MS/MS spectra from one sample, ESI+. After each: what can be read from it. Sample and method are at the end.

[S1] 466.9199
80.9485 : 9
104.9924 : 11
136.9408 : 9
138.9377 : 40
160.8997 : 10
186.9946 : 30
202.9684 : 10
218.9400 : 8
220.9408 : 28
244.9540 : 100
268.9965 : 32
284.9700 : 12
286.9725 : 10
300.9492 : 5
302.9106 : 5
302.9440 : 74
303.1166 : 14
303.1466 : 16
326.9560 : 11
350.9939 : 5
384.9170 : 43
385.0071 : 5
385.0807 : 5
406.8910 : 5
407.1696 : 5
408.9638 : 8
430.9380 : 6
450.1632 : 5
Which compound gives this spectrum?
Reads as inorganic or metal-containing ion. Eluted at 24 s.

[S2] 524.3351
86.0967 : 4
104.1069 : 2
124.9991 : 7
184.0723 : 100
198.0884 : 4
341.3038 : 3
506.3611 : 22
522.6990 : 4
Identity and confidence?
Ion C25H51NO8P+, likely [M+H]+ of C25H50NO8P; structure open. Eluted at 134 s.
Peak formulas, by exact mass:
- 124.9991 C2H6O4P+
- 184.0723 C5H15NO4P+

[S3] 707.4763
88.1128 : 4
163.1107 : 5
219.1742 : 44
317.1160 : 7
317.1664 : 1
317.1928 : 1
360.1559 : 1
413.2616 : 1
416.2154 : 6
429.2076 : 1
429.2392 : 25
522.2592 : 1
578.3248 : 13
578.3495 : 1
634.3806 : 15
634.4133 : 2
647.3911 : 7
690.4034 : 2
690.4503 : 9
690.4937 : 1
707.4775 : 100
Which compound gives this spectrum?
Candidate ion formulas, none certain: C41H63N4O6+, score 0.21. Neutral losses: NH3 to 690.4503. Fragments with one fitting formula: 88.1128 C5H14N+. Eluted at 257 s.

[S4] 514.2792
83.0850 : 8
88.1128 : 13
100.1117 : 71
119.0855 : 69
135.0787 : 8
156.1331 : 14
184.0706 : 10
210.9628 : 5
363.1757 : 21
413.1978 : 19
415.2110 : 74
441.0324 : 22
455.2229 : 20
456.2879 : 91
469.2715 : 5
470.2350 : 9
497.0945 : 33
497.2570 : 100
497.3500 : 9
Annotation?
Fragments with one fitting formula: 119.0855 C9H11+, 100.1117 C6H14N+, 88.1128 C5H14N+, 83.0850 C6H11+. Eluted at 64 s.

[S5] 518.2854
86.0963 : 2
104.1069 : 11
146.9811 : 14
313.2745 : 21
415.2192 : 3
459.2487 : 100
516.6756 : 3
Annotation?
Candidate ion formulas, none certain: C23H46NNaO8P+, score 0.32. Fragments with one fitting formula: 104.1069 C5H14NO+. Eluted at 91 s.

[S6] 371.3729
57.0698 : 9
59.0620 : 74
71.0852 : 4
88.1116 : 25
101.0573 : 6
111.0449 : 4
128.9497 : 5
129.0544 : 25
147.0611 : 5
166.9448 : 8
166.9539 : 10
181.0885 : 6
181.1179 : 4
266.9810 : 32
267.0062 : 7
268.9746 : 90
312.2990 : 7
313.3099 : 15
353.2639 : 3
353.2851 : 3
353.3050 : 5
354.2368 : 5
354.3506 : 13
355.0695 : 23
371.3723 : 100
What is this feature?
Tentative composition C23H48NO2+. What was isolated is the M+1 isotope of that ion. Eluted at 179 s.

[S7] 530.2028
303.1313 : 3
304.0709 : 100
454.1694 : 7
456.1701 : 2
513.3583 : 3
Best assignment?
Candidate ion formulas, none certain: C27H32NO10+, score 0.53. Eluted at 32 s.

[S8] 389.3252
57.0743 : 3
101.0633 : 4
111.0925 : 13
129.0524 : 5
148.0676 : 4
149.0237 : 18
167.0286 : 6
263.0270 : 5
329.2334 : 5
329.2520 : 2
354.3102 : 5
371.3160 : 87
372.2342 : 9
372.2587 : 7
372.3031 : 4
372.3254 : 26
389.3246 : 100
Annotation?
Candidate ion formulas, none certain: C22H45O5+, score 0.80. Top candidate: [M+H]+ of C22H44O5. Eluted at 184 s.

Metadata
Source: Mus musculus
Sample: strain: C57BL/6; treatment: control diet; time: 24 weeks of age; material: plasma
Dataset: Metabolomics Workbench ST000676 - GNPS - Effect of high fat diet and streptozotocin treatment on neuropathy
